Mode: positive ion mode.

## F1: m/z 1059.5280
120.076 25.7; 129.102 53.3; 136.071 23.3; 159.092 32.2 [C10H11N2+]; 263.100 20.2; 339.267 26.0; 464.280 85.5; 465.277 29.3; 466.279 25.0; 518.210 21.8; 522.195 34.8; 522.284 19.7; 538.250 34.7; 544.263 56.3; 811.445 32.3; 824.459 20.5; 1057.536 28.7; 1059.533 100.0 [C52H89KN2NaO12S2+ precursor]
Ion formula probably C52H89KN2NaO12S2+. This ion alone may not settle the call. (p = 0.67). Observed at 6.6 min.

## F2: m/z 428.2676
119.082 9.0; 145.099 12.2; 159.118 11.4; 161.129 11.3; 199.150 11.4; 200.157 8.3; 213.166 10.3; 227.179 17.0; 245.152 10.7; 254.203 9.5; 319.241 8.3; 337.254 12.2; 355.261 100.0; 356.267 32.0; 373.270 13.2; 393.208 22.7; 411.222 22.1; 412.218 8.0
No confident formula. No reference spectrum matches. Observed at 6.9 min.

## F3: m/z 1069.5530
127.036 11.7; 141.017 6.9 [C6H5O4+]; 145.049 25.0 [C6H9O4+]; 147.065 7.2 [C6H11O4+]; 189.162 6.5 [C14H21+]; 201.162 6.8 [C15H21+]; 203.179 8.3 [C15H23+]; 217.194 15.7 [C16H25+]; 365.317 9.6 [C27H41+]; 405.351 24.1 [C30H45+]; 406.353 7.9; 423.361 100.0 [C30H47O+]; 424.365 37.7; 425.368 8.9; 441.372 12.7 [C30H49O2+]; 567.399 19.5; 581.380 9.4; 599.387 9.7 [C36H55O7+]
Likely Soyasaponin bg, CC1=C(O)C(=O)CC(OC2CC(C)(C)CC3C4=CCC5C6(C)CCC(OC7OC(C(=O)O)C(O)C(O)C7OC7OC(CO)C(O)C(O)C7OC7OC(C)C(O)C(O)C7O)C(C)(CO)C6CCC5(C)C4(C)CCC23C)O1 or a close isomer (C54H84O21, [M+H]+). (p = 0.71). Observed at 7.3 min.
Ranked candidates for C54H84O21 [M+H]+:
- 71% Soyasaponin bg, CC1=C(O)C(=O)CC(OC2CC(C)(C)CC3C4=CCC5C6(C)CCC(OC7OC(C(=O)O)C(O)C(O)C7OC7OC(CO)C(O)C(O)C7OC7OC(C)C(O)C(O)C7O)C(C)(CO)C6CCC5(C)C4(C)CCC23C)O1
- 29% not listed

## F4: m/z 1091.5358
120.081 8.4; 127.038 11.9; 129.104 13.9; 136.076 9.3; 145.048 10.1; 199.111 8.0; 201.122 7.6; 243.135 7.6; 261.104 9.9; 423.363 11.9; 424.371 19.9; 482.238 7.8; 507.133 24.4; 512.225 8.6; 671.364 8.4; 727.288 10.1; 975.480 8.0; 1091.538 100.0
By mass alone: 136.076 C8H10NO+. No confident formula. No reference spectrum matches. Observed at 7.3 min.

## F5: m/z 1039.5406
127.038 21.2 [C6H7O3+]; 136.075 11.7; 141.016 11.7; 145.049 26.3 [C6H9O4+]; 146.054 9.4; 159.028 10.7 [C6H7O5+]; 177.165 13.8; 189.163 10.8 [C14H21+]; 217.193 15.9 [C16H25+]; 405.353 17.3; 406.354 18.5; 423.360 100.0 [C30H47O+]; 424.364 33.2; 441.372 10.6 [C30H49O2+]; 567.404 17.9; 568.403 10.9; 581.380 9.1 [C36H53O6+]; 599.391 17.9 [C36H55O7+]
Likely 3-Rha(1-2)Ara(1-2)GluA-22-DDMP Soyasaponenol B (NMR), CC1=C(O)C(=O)CC(OC2CC(C)(C)CC3C4=CCC5C6(C)CCC(OC7OC(C(=O)O)C(O)C(O)C7OC7OCC(O)C(O)C7OC7OC(C)C(O)C(O)C7O)C(C)(CO)C6CCC5(C)C4(C)CCC23C)O1 or a close isomer (C53H82O20, [M+H]+). Class: Organooxygen compounds. (p = 0.76). Observed at 7.4 min.
Ranked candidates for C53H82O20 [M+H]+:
- 76% 3-Rha(1-2)Ara(1-2)GluA-22-DDMP Soyasaponenol B (NMR), CC1=C(O)C(=O)CC(OC2CC(C)(C)CC3C4=CCC5C6(C)CCC(OC7OC(C(=O)O)C(O)C(O)C7OC7OCC(O)C(O)C7OC7OC(C)C(O)C(O)C7O)C(C)(CO)C6CCC5(C)C4(C)CCC23C)O1
- 24% not listed

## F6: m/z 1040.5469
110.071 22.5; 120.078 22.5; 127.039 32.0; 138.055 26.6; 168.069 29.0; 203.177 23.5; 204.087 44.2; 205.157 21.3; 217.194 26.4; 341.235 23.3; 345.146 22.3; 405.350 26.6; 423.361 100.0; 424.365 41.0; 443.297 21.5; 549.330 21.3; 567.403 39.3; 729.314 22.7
Tentatively 3-Rha(1-2)Ara(1-2)GluA-22-DDMP Soyasaponenol B (NMR), CC1=C(O)C(=O)CC(OC2CC(C)(C)CC3C4=CCC5C6(C)CCC(OC7OC(C(=O)O)C(O)C(O)C7OC7OCC(O)C(O)C7OC7OC(C)C(O)C(O)C7O)C(C)(CO)C6CCC5(C)C4(C)CCC23C)O1 or a related isomer (C53H82O20, [M+H]+). What was isolated is the M+1 isotope of that ion. (p = 0.61). Observed at 7.5 min.

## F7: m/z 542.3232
76.879 3.5; 104.106 5.6 [C5H14NO+]; 124.999 5.7 [C2H6O4P+]; 135.057 3.0; 146.982 5.2; 176.168 3.0; 184.072 100.0 [C5H15NO4P+]; 185.076 7.8; 316.126 3.3; 335.249 9.6; 343.927 3.5; 366.185 3.3; 420.020 3.4; 481.233 22.5; 481.282 3.2; 482.236 11.8; 485.247 3.1; 540.303 6.2
A weak lead: LPC 20:5, C28H48NO7P, [M+H]+. (p = 0.65). Observed at 8.1 min.

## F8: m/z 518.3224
104.106 15.2 [C5H14NO+]; 125.000 7.4 [C2H6O4P+]; 146.981 2.4; 166.064 3.7; 184.072 100.0 [C5H15NO4P+]; 185.075 7.8; 186.077 2.4; 258.109 3.6; 335.255 3.6; 441.247 2.9; 500.317 5.7; 501.311 2.0; 518.319 14.6 [C26H49NO7P+ precursor]
Ion C26H49NO7P+, likely [M+H]+ of C26H48NO7P; structure open. Class: Glycerophospholipids. (p = 0.86). Observed at 8.1 min.

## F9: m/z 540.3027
98.980 8.2; 104.106 14.2 [C5H14NO+]; 146.984 20.1 [C4H4O4P+]; 184.072 98.2; 185.075 8.3; 224.064 9.7 [C5H16NNaO5P+]; 263.096 11.5; 268.984 8.3; 362.989 7.8; 366.913 8.2; 409.091 9.5; 413.414 9.1; 451.958 8.6; 481.230 100.0 [C23H39NaO7P+ (C3H9N lost)]; 482.238 37.1; 483.243 8.0; 489.985 8.6; 540.305 28.5 [C26H48NNaO7P+ precursor]
Ion formula probably C26H48NNaO7P+. (p = 0.59). Observed at 8.1 min.

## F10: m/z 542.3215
93.070 3.3; 104.106 18.8 [C5H14NO+]; 124.999 9.9 [C2H6O4P+]; 146.979 3.6; 184.073 100.0; 185.077 9.3; 186.080 4.8; 232.936 3.6; 258.106 3.2; 335.262 3.3; 421.456 3.7; 481.228 17.5; 482.234 5.2; 495.338 3.4; 524.305 5.4; 525.311 4.3; 540.308 3.4; 542.329 16.9
A weak lead: LPC 20:5, C28H48NO7P, [M+H]+. (p = 0.66). Observed at 8.1 min.

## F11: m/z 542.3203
95.084 7.3; 104.104 5.4; 123.116 5.8 [C9H15+]; 146.981 100.0 [C2H5NaO4P+]; 163.145 5.6; 184.076 6.6 [C12H10NO+]; 240.097 6.1; 263.230 4.1; 337.272 71.4; 338.274 20.2; 339.271 5.6; 359.259 7.0 [C23H35O3+ (C3H15NNaO4P lost)]; 360.261 4.6 [C17H40NNaO3P+ (C9H10O4 lost)]; 483.246 61.6 [C23H41NaO7P+ (C3H9N lost)]; 484.250 23.6; 485.258 4.2 [C23H43NaO7P+ (C3H7N lost)]; 486.253 6.1; 542.314 30.9 [C26H50NNaO7P+ precursor]
Ion C26H50NNaO7P+, likely [M+Na]+ of C26H50NO7P; structure open. Class: Glycerophospholipids. (p = 0.96). Observed at 8.3 min.

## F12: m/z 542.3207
105.067 3.9; 109.099 5.4; 119.082 4.8; 123.116 4.5 [C9H15+]; 146.981 100.0 [C2H5NaO4P+]; 163.146 4.6; 164.992 3.8; 165.163 5.3 [C12H21+]; 184.072 4.3; 240.100 5.1; 263.236 5.8; 337.273 65.5; 338.276 21.9; 359.253 7.9 [C21H36NaO3+ (C5H14NO4P lost)]; 473.187 5.3; 483.247 61.6 [C23H41NaO7P+ (C3H9N lost)]; 484.249 18.9; 542.318 22.2 [C26H50NNaO7P+ precursor]
Ion C26H50NNaO7P+, likely [M+Na]+ of C26H50NO7P; structure open. Class: Glycerophospholipids. (p = 0.97). Observed at 8.4 min.

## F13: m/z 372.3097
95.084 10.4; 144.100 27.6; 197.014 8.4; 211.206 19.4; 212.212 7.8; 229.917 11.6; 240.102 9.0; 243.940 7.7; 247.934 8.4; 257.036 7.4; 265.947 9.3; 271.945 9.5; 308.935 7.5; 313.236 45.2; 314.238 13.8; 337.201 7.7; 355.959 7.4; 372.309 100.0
Composition C21H42NO4+; not identified further. Observed at 8.4 min.

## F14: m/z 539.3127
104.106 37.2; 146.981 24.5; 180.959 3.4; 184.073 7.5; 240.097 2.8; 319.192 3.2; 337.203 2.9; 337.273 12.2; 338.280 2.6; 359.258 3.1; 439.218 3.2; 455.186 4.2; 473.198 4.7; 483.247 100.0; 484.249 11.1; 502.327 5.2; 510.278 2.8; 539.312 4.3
Precursor loses C4H8 to 483.247. By mass alone: 104.106 C5H14NO+. No confident formula. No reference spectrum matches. Observed at 8.5 min.

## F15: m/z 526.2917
104.107 38.9 [C5H14NO+]; 105.113 19.6; 125.002 20.3; 133.100 22.9 [C10H13+]; 163.017 36.0; 175.139 19.6; 184.074 63.1; 185.081 26.0 [C9H13O4+]; 186.077 20.1; 203.047 25.5; 240.096 21.0; 337.206 37.5; 354.278 22.9; 385.272 100.0 [C25H37O3+ (C2H8NO4P lost)]; 386.280 26.2 [C21H41NO3P+ (C6H4O4 lost)]; 478.330 31.5; 481.237 43.7 [C25H38O7P+ (C2H7N lost)]; 483.252 22.5 [C25H40O7P+ (C2H5N lost)]
Ion formula probably C27H45NO7P+. Class: Glycerophospholipids. (p = 0.59). Observed at 8.5 min.

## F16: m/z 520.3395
104.106 17.6 [C5H14NO+]; 124.999 6.2 [C2H6O4P+]; 146.981 10.0; 166.061 2.3; 184.073 100.0; 185.076 9.2; 258.110 3.0; 313.274 9.7 [C19H37O3+]; 314.278 2.2; 337.272 4.8 [C21H37O3+ (C5H14NO4P lost)]; 459.245 6.1; 460.250 2.1; 502.328 6.0 [C26H49NO6P+ (H2O lost)]; 518.317 2.7; 520.338 16.3 [C26H51NO7P+ precursor]
A weak lead: LPC 18:2, C26H50NO7P, [M+H]+. (p = 0.54). Observed at 8.6 min.

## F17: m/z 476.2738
120.965 11.1; 136.928 11.4; 154.942 4.5; 195.001 13.4 [C3H9NaO6P+]; 270.916 5.1; 290.931 4.7; 313.272 36.8 [C19H37O3+ (C2H7NNaO4P lost)]; 314.277 9.0; 315.294 4.3; 337.273 5.0; 353.271 4.5; 364.971 5.1; 415.221 27.1 [C19H37NaO6P+ (C2H7NO lost)]; 433.231 100.0 [C19H39NaO7P+ (C2H5N lost)]; 434.234 27.4; 435.233 4.1; 449.198 4.4; 476.276 12.8 [C21H44NNaO7P+ precursor]
A weak lead: LPE 16:0, C21H44NO7P, [M+Na]+. (p = 0.58). Observed at 8.6 min.

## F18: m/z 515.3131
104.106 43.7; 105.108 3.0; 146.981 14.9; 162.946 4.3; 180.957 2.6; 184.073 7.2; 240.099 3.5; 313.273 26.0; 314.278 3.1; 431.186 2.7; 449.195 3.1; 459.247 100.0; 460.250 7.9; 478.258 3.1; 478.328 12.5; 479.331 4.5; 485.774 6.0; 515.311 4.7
Precursor loses C4H8 to 459.247. By mass alone: 104.106 C5H14NO+. No confident formula. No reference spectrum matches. Observed at 8.7 min.

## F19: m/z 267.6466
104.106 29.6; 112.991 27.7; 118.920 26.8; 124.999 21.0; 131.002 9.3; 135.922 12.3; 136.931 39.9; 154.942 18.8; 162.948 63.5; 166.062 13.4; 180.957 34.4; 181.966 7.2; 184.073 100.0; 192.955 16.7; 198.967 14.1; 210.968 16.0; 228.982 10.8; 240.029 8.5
Likely inorganic or metal-containing ion. This scan alone may not settle the call. (p = 0.70). Observed at 8.7 min.

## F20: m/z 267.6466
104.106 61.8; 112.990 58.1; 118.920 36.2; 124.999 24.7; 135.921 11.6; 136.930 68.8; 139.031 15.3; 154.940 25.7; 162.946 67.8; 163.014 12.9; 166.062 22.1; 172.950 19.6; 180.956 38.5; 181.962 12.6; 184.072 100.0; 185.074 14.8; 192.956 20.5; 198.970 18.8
Likely inorganic or metal-containing ion. This scan alone may not settle the call. (p = 0.70). Observed at 8.7 min.

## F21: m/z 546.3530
104.106 14.5 [C5H14NO+]; 124.998 9.1; 146.981 15.3; 184.073 100.0 [C5H15NO4P+]; 185.075 7.9; 339.287 18.8 [C21H39O3+]; 340.289 5.1; 449.179 4.0; 455.186 9.1; 456.180 4.5; 473.197 12.2; 474.203 3.9; 485.261 13.1; 485.733 4.0; 486.254 5.0; 528.342 6.6 [C28H51NO6P+ (H2O lost)]; 544.335 8.9; 546.352 20.2 [C28H53NO7P+ precursor]
Ion C28H53NO7P+, likely [M+H]+ of C28H52NO7P; structure open. Class: Glycerophospholipids. (p = 0.86). Observed at 8.8 min.

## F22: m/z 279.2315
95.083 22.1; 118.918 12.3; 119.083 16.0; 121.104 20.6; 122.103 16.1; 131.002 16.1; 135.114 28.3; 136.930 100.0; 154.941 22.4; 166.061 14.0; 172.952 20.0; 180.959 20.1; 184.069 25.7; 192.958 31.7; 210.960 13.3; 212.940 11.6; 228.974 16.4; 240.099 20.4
Ion formula probably C18H31O2+. Some main peaks are unassigned, so the spectrum may be mixed. Observed at 8.8 min.

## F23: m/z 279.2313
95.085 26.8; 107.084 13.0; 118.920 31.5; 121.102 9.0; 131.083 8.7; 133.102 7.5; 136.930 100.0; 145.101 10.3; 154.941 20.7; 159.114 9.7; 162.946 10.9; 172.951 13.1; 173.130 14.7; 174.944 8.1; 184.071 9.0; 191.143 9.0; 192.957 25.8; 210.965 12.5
Composition C18H31O2+; not identified further. Some main peaks are unassigned, so the spectrum may be mixed. Observed at 8.9 min.

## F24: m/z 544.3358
104.107 40.2 [C5H14NO+]; 124.999 8.2; 146.982 47.6; 184.072 88.0; 216.983 13.2; 265.252 9.1 [C18H33O+]; 319.194 11.8; 339.287 42.5; 340.291 17.5; 361.287 9.5; 455.191 16.8; 473.199 13.5; 483.252 12.1; 485.262 100.0 [C23H43NaO7P+ (C3H9N lost)]; 486.266 41.1; 487.279 10.6 [C23H45NaO7P+ (C3H7N lost)]; 528.339 12.0; 544.333 54.5 [C26H52NNaO7P+ precursor]
Ion C26H52NNaO7P+, likely [M+Na]+ of C26H52NO7P; structure open. Class: Glycerophospholipids. (p = 0.92). Observed at 8.9 min.

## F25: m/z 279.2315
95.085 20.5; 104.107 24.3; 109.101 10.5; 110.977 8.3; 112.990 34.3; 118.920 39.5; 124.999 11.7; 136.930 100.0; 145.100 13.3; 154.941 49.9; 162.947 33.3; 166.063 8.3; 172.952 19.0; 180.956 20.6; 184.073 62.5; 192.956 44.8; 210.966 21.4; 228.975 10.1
By mass alone: 109.101 C8H13+. No confident formula. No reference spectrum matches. Observed at 8.9 min.

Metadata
Source: Mus musculus
Mass spectrometer: maXis
Preparation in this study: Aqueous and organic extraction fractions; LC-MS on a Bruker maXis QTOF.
Extract: aqueous
Dataset: Mouse dataset
